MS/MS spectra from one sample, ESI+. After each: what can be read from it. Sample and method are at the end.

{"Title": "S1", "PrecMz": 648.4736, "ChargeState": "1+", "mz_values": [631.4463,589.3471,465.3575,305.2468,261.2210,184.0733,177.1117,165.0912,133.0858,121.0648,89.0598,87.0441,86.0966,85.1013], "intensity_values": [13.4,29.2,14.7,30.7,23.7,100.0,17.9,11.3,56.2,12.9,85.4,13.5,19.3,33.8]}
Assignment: Mass differences fit NH3 to 631.4463. Low-mass fragments fit 89.0598 C4H9O2+, 87.0441 C4H7O2+, 86.0966 C5H12N+, 85.1013 C6H13+. Often a marker: 89.0598 (polyethylene glycol unit); isomers are possible. Formula: undetermined. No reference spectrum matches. tR 348 s.

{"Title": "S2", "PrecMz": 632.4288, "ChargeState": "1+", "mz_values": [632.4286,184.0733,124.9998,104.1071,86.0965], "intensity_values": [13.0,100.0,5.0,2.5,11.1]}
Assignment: Best ion formula, uncertain: C33H63NO8P+. tR 351 s.
Annotated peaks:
- 86.0965 = C5H12N+
- 124.9998 = C2H6O4P+
- 632.4286 = precursor

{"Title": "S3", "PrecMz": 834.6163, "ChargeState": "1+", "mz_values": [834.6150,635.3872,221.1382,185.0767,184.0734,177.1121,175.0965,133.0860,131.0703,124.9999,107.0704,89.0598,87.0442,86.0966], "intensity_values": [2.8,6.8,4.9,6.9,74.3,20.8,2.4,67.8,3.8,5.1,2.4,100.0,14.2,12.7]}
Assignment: Low-mass fragments fit 89.0598 C4H9O2+, 87.0442 C4H7O2+, 86.0966 C5H12N+. Often a marker: 89.0598 (polyethylene glycol unit); isomers are possible. Formula: undetermined. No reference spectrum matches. tR 351 s.

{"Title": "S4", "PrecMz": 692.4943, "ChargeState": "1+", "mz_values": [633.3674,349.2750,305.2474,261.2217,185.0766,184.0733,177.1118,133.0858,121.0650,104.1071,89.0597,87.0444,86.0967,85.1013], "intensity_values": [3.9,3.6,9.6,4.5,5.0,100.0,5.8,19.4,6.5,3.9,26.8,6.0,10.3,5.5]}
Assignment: Low-mass fragments fit 89.0597 C4H9O2+, 87.0444 C4H7O2+, 86.0967 C5H12N+, 85.1013 C6H13+. Often a marker: 89.0597 (polyethylene glycol unit); isomers are possible. Formula: undetermined. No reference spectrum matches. tR 353 s.

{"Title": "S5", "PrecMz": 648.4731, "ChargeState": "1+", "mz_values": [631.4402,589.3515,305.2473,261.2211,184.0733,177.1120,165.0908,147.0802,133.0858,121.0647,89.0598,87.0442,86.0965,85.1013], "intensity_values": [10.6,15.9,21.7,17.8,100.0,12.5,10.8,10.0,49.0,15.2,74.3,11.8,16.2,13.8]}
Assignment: Low-mass fragments fit 89.0598 C4H9O2+, 87.0442 C4H7O2+, 86.0965 C5H12N+, 85.1013 C6H13+. Often a marker: 89.0598 (polyethylene glycol unit); isomers are possible. Formula: undetermined. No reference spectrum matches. tR 354 s.

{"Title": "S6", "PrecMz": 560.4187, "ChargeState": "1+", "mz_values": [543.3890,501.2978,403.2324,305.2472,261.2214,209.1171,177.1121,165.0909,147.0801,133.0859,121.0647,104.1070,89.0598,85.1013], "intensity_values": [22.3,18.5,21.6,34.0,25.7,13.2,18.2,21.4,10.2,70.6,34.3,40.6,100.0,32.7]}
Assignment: Composition C30H58NO8+; not identified further. This scan alone may not settle the call. Estimated probability 0.91. tR 355 s.
Annotated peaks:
- 85.1013 = C6H13+
- 121.0647 = C8H9O+
- 147.0801 = C10H11O+
- 165.0909 = C10H13O2+
- 209.1171 = C12H17O3+
- 261.2214 = C18H29O+
- 305.2472 = C20H33O2+
- 403.2324 = C20H35O8+
- 543.3890 = C30H55O8+ (NH3 lost)

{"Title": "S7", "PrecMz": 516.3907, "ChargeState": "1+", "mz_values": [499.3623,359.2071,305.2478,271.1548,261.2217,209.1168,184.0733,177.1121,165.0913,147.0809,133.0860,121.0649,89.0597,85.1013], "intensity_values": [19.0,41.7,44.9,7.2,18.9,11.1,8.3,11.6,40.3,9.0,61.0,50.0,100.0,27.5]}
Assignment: [M+NH4]+ of C28H50O7; a weak lead is CCCCCCCCCCc1ccc(OCCOCCOCCOCCOCCOCCO)cc1 or something close to it. Estimated probability 0.52. tR 357 s.
Candidates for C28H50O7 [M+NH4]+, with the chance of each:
- CCCCCCCCCCc1ccc(OCCOCCOCCOCCOCCOCCO)cc1 (0.30)
- CCCCCCCC(C)(C)c1ccc(OCCOCCOCCOCCOCCOCCO)cc1 (in silico) (0.03)
- other (0.67)
Annotated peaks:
- 85.1013 = C6H13+
- 121.0649 = C8H9O+
- 147.0809 = C10H11O+
- 165.0913 = C10H13O2+
- 209.1168 = C12H17O3+
- 261.2217 = C18H29O+
- 271.1548 = C14H23O5+
- 359.2071 = C18H31O7+
- 499.3623 = C28H51O7+ (NH3 lost)

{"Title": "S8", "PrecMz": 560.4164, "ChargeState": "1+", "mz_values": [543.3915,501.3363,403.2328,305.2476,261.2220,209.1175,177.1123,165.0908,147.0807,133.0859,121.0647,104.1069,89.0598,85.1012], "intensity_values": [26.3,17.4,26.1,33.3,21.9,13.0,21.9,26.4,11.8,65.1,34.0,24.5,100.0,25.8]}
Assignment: Composition C30H58NO8+; not identified further. This scan alone may not settle the call. Estimated probability 0.91. tR 359 s.
Annotated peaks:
- 85.1012 = C6H13+
- 121.0647 = C8H9O+
- 147.0807 = C10H11O+
- 165.0908 = C10H13O2+
- 209.1175 = C12H17O3+
- 261.2220 = C18H29O+
- 305.2476 = C20H33O2+
- 403.2328 = C20H35O8+
- 543.3915 = C30H55O8+ (NH3 lost)

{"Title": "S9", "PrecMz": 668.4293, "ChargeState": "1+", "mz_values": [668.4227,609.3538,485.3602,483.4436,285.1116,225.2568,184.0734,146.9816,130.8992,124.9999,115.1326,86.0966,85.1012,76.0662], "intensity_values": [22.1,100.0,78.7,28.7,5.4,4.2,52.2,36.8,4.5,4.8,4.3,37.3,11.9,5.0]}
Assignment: Likely formula C34H64NO8P ([M+Na]+, ion C34H64NNaO8P+). This scan alone may not settle the call. Estimated probability 0.89. tR 368 s.
Annotated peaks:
- 85.1012 = C6H13+
- 86.0966 = C5H12N+
- 146.9816 = C2H5NaO4P+
- 225.2568 = C16H33+
- 609.3538 = C31H55NaO8P+ (C3H9N lost)
- 668.4227 = precursor

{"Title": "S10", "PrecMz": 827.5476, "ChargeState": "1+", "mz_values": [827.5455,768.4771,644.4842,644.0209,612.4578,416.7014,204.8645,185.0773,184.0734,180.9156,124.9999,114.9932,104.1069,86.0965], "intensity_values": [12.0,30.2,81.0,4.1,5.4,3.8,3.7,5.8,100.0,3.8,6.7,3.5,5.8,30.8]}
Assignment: Mass differences fit C3H9N to 768.4771. Low-mass fragments fit 104.1069 C5H14NO+, 86.0965 C5H12N+. Formula: undetermined. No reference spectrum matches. tR 369 s.

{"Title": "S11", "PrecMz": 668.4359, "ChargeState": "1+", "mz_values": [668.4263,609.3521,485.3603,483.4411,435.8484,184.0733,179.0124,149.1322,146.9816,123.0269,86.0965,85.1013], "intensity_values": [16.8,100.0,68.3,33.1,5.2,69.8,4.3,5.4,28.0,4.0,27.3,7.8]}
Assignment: Low-mass fragments fit 149.1322 C11H17+, 86.0965 C5H12N+, 85.1013 C6H13+. Formula: undetermined. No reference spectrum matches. tR 369 s.

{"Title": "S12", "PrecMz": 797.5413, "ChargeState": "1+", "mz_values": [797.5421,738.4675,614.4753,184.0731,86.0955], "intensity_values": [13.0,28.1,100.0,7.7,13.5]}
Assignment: [M+Na]+ of C41H79N2O9P; a weak lead is SM(d16:1/PGF1alpha), CCCCCCCCCCCC=CC(O)C(COP(=O)([O-])OCC[N+](C)(C)C)NC(=O)CCCCCCC1C(O)CC(O)C1C=CC(O)CCCCC or something close to it. Estimated probability 0.50. tR 369 s.
Candidates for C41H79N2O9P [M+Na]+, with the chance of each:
- SM(d16:1/PGF1alpha), CCCCCCCCCCCC=CC(O)C(COP(=O)([O-])OCC[N+](C)(C)C)NC(=O)CCCCCCC1C(O)CC(O)C1C=CC(O)CCCCC (0.12)
- CCCCCCCCCCCCCCCC(O)C(COP(=O)([O-])OCC[N+](C)(C)C)NC(=O)CC=CCC1C(O)CC(O)C1C=CC(O)CCCCC (0.08)
- other (0.80)
Annotated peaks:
- 86.0955 = C5H12N+
- 738.4675 = C38H70NNaO9P+ (C3H9N lost)
- 797.5421 = precursor

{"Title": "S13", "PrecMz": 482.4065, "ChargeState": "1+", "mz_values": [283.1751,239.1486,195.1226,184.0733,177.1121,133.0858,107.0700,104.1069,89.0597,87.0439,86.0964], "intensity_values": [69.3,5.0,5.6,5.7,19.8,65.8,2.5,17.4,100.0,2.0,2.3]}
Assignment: Likely formula C25H52O7 ([M+NH4]+, ion C25H56NO7+). Estimated probability 0.88. tR 373 s.
Candidates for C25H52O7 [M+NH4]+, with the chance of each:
- CCCCCCCCCCCCCOCCOCCOCCOCCOCCOCCO (0.27)
- CCCCCCCCCCCC(C)OCCOCCOCCOCCOCCOCCO (in silico) (0.08)
- other (0.65)
Annotated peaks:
- 195.1226 = C8H19O5+
- 239.1486 = C10H23O6+
- 283.1751 = C12H27O7+

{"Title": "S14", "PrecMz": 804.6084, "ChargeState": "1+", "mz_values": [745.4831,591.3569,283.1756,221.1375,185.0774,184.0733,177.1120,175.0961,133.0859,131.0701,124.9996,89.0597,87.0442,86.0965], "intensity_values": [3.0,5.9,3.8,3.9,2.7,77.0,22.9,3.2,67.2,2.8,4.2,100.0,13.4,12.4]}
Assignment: Low-mass fragments fit 89.0597 C4H9O2+, 87.0442 C4H7O2+, 86.0965 C5H12N+. Often a marker: 89.0597 (polyethylene glycol unit); isomers are possible. Formula: undetermined. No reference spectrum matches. tR 382 s.

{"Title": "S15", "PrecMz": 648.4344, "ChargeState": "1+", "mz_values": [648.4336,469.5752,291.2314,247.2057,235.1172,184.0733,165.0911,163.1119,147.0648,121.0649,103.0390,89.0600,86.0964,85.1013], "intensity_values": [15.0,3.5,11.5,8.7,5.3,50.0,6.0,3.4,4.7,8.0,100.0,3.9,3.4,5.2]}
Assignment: Low-mass fragments fit 103.0390 C4H7O3+, 85.1013 C6H13+. Formula: undetermined. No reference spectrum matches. tR 385 s.

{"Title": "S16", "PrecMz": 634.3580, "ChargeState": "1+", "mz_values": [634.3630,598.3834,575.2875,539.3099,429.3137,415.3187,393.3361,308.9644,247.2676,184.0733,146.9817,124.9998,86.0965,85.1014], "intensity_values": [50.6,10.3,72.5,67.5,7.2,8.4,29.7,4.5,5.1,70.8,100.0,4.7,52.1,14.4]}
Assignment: Mass differences fit HCl to 598.3834, C3H9N to 575.2875. Low-mass fragments fit 86.0965 C5H12N+, 85.1014 C6H13+. Formula: undetermined. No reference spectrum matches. tR 391 s.

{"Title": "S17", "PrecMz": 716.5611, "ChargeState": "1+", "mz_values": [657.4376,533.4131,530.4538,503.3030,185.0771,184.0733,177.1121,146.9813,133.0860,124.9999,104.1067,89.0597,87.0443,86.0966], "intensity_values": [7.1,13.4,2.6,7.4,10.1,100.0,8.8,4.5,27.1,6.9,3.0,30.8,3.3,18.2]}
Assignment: Low-mass fragments fit 89.0597 C4H9O2+, 86.0966 C5H12N+. Often a marker: 89.0597 (polyethylene glycol unit); isomers are possible. Formula: undetermined. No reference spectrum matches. tR 391 s.

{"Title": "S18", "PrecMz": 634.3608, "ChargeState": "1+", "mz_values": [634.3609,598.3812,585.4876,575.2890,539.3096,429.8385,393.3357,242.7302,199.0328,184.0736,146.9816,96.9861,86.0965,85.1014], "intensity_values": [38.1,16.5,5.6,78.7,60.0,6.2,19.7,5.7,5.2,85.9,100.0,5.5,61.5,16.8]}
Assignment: Mass differences fit HCl to 598.3812, C3H9N to 575.2890. Low-mass fragments fit 86.0965 C5H12N+, 85.1014 C6H13+. Formula: undetermined. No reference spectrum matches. tR 393 s.

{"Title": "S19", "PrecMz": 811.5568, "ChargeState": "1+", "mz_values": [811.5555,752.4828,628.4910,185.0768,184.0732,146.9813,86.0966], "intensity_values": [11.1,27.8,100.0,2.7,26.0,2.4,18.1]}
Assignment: Likely formula C42H81N2O9P ([M+Na]+, ion C42H81N2NaO9P+). Estimated probability 0.79. tR 397 s.
Candidates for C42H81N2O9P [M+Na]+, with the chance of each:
- CCCCCCCCCCCCCCCCC(O)C(COP(=O)([O-])OCC[N+](C)(C)C)NC(=O)CC=CCC1C(O)CC(O)C1C=CC(O)CCCCC (0.08)
- CCCCCCCCCCCCC=CC(O)C(COP(=O)([O-])OCC[N+](C)(C)C)NC(=O)CCCCCCC1C(O)CC(O)C1C=CC(O)CCCCC (0.08)
- other (0.84)
Annotated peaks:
- 86.0966 = C5H12N+
- 752.4828 = C39H72NNaO9P+ (C3H9N lost)
- 811.5555 = precursor

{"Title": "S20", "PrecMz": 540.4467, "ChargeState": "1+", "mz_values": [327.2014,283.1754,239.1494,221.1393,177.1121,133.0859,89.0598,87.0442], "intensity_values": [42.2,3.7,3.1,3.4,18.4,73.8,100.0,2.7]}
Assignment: [M+NH4]+ of C28H58O8; a weak lead is CCCCCCCCCCCCCCOCCOCCOCCOCCOCCOCCOCCO or something close to it. Estimated probability 0.61. tR 397 s.
Candidates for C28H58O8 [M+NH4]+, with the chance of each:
- CCCCCCCCCCCCCCOCCOCCOCCOCCOCCOCCOCCO (0.61)
- other (0.39)
Annotated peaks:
- 327.2014 = C14H31O8+

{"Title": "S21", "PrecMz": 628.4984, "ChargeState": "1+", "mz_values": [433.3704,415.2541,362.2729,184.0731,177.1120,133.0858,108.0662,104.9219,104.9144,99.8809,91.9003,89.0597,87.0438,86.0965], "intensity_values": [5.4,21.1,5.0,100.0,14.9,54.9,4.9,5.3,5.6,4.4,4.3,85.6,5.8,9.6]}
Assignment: Low-mass fragments fit 89.0597 C4H9O2+, 87.0438 C4H7O2+, 86.0965 C5H12N+. Often a marker: 89.0597 (polyethylene glycol unit); isomers are possible. Formula: undetermined. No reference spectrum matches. tR 398 s.

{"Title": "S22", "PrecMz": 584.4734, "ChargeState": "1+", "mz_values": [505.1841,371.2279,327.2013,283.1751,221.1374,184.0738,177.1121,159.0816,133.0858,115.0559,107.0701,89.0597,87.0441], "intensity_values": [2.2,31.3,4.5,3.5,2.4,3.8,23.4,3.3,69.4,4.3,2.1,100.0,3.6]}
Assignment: [M+NH4]+ of C30H62O9; a weak lead is CCCCCCCCCCCCCCOCCOCCOCCOCCOCCOCCOCCOCCO or something close to it. Estimated probability 0.62. tR 400 s.
Candidates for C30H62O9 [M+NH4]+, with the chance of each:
- CCCCCCCCCCCCCCOCCOCCOCCOCCOCCOCCOCCOCCO (0.62)
- other (0.38)
Annotated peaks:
- 89.0597 = C4H9O2+
- 133.0858 = C6H13O3+
- 177.1121 = C8H17O4+
- 327.2013 = C14H31O8+
- 371.2279 = C16H35O9+

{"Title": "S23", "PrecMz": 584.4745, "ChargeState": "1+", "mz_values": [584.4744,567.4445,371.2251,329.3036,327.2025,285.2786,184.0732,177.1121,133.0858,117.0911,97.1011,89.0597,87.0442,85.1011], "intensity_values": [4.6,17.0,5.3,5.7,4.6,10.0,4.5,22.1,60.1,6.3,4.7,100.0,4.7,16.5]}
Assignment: [M+NH4]+ of C30H62O9; a weak lead is CCCCCCCCCCCCCCOCCOCCOCCOCCOCCOCCOCCOCCO or something close to it. This scan alone may not settle the call. Estimated probability 0.53. tR 407 s.
Candidates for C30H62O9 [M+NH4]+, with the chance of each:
- CCCCCCCCCCCCCCOCCOCCOCCOCCOCCOCCOCCOCCO (0.53)
- other (0.47)
Annotated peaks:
- 85.1011 = C6H13+
- 87.0442 = C4H7O2+
- 89.0597 = C4H9O2+
- 97.1011 = C7H13+
- 117.0911 = C6H13O2+
- 133.0858 = C6H13O3+
- 177.1121 = C8H17O4+
- 285.2786 = C18H37O2+
- 327.2025 = C14H31O8+
- 371.2251 = C16H35O9+
- 567.4445 = C30H63O9+ (NH3 lost)
- 584.4744 = precursor

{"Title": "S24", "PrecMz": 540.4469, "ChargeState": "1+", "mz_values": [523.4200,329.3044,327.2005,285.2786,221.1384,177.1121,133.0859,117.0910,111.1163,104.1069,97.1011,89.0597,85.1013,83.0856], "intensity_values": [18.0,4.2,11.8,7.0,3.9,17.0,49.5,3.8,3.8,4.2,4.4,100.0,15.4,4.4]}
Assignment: [M+NH4]+ of C28H58O8; a weak lead is CCCCCCCCCCCCCCOCCOCCOCCOCCOCCOCCOCCO or something close to it. Estimated probability 0.52. tR 409 s.
Candidates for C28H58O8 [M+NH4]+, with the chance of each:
- CCCCCCCCCCCCCCOCCOCCOCCOCCOCCOCCOCCO (0.52)
- other (0.48)
Annotated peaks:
- 83.0856 = C6H11+
- 85.1013 = C6H13+
- 97.1011 = C7H13+
- 285.2786 = C18H37O2+
- 327.2005 = C14H31O8+
- 523.4200 = C28H59O8+ (NH3 lost)

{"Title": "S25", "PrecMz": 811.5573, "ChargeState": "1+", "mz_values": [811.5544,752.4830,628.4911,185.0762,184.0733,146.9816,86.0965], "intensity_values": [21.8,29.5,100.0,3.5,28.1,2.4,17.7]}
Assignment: Likely formula C42H81N2O9P ([M+Na]+, ion C42H81N2NaO9P+). Estimated probability 0.79. tR 410 s.
Candidates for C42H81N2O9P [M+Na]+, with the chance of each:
- CCCCCCCCCCCCCCCCC(O)C(COP(=O)([O-])OCC[N+](C)(C)C)NC(=O)CC=CCC1C(O)CC(O)C1C=CC(O)CCCCC (0.08)
- CCCCCCCCCCCCC=CC(O)C(COP(=O)([O-])OCC[N+](C)(C)C)NC(=O)CCCCCCC1C(O)CC(O)C1C=CC(O)CCCCC (0.08)
- other (0.84)
Annotated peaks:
- 86.0965 = C5H12N+
- 752.4830 = C39H72NNaO9P+ (C3H9N lost)
- 811.5544 = precursor

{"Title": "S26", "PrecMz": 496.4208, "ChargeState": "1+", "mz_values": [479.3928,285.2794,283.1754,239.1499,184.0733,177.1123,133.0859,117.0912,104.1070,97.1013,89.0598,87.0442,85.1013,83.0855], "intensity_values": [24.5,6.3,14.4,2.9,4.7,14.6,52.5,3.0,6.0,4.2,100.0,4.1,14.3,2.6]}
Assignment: Likely formula C26H54O7 ([M+NH4]+, ion C26H58NO7+). This scan alone may not settle the call. Estimated probability 0.84. tR 412 s.
Candidates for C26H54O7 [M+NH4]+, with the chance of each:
- 3,6,9,12,15,18-Hexaoxadotriacontan-1-ol, CCCCCCCCCCCCCCOCCOCCOCCOCCOCCOCCO (0.28)
- CCCCCCCCCCCCC(C)OCCOCCOCCOCCOCCOCCO (in silico) (0.05)
- other (0.67)
Annotated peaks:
- 85.1013 = C6H13+
- 87.0442 = C4H7O2+
- 97.1013 = C7H13+
- 283.1754 = C12H27O7+
- 479.3928 = C26H55O7+ (NH3 lost)

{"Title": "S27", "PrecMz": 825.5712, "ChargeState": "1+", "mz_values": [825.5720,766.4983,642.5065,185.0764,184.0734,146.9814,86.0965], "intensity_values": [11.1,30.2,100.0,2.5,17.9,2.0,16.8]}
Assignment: Likely formula C43H83N2O9P ([M+Na]+, ion C43H83N2NaO9P+). Estimated probability 0.79. tR 430 s.
Candidates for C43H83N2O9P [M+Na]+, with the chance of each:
- CCCCCCCCCCCCCC=CC(O)C(COP(=O)([O-])OCC[N+](C)(C)C)NC(=O)CCCCCCC1C(O)CC(O)C1C=CC(O)CCCCC (0.17)
- other (0.83)
Annotated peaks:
- 86.0965 = C5H12N+
- 766.4983 = C40H74NNaO9P+ (C3H9N lost)
- 825.5720 = precursor

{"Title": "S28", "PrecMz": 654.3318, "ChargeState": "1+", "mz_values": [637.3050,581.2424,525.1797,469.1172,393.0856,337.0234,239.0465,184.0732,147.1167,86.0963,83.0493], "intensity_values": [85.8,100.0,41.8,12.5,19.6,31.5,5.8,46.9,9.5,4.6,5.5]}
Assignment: Best ion formula, uncertain: C33H54NO8P2+. Estimated probability 0.58. tR 443 s.
Annotated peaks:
- 83.0493 = C5H7O+
- 147.1167 = C11H15+
- 239.0465 = C11H12O4P+
- 337.0234 = C11H15O8P2+
- 393.0856 = C15H23O8P2+
- 469.1172 = C21H27O8P2+
- 525.1797 = C25H35O8P2+
- 581.2424 = C29H43O8P2+ (C4H11N lost)
- 637.3050 = C33H51O8P2+ (NH3 lost)

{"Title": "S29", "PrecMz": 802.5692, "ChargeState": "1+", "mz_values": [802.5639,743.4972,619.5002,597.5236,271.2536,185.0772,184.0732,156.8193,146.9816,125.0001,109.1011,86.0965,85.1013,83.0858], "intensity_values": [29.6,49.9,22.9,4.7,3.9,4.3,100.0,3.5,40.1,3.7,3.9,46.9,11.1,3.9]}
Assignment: Best ion formula, uncertain: C45H82NNaO7P+. Estimated probability 0.80. tR 446 s.
Annotated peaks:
- 85.1013 = C6H13+
- 86.0965 = C5H12N+
- 146.9816 = C2H5NaO4P+
- 743.4972 = C42H73NaO7P+ (C3H9N lost)
- 802.5639 = precursor

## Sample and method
Source: Tunicata
Instrument: 6545 Q-TOF LC/MS
Preparation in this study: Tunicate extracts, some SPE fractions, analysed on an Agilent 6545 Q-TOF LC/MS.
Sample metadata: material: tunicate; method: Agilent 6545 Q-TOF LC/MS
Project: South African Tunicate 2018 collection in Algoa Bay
